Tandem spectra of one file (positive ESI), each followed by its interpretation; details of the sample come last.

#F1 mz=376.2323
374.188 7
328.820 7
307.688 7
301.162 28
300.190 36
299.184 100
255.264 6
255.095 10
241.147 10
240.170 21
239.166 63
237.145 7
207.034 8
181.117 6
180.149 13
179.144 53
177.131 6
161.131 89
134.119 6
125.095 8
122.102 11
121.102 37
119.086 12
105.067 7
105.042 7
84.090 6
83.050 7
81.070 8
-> The ion is C18H34NO7+. This scan alone may not settle the call. Retention time: 4.7 min.

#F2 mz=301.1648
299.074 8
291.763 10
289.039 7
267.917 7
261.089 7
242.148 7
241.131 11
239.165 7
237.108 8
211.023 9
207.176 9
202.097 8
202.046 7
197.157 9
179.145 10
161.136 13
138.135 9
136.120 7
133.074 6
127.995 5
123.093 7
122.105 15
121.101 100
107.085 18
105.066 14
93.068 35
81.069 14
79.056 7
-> Best ion formula, uncertain: C15H25O6+. Estimated probability 0.60. Retention time: 4.6 min.
Assigned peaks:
  239.165 C14H23O3+ (CH2O3 lost)
  121.101 C9H13+
  107.085 C8H11+
  81.069 C6H9+

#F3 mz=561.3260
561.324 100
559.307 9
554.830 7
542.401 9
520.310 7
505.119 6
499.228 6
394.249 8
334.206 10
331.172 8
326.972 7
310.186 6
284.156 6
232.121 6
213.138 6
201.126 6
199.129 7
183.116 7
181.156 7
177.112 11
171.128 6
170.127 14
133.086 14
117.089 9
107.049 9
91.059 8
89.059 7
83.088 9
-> Best ion formula, uncertain: C28H49O11+. This spectrum alone may not be enough to confirm it. Retention time: 4.7 min.

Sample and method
Organism: Homo sapiens
Acquired on: maXis impact HD
Preparation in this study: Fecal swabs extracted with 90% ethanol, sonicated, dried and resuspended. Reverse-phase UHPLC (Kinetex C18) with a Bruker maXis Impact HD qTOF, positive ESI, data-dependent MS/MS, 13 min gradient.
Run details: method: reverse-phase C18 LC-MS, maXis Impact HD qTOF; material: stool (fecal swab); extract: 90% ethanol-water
Project: American Gut Phase 1 - Metabolomics
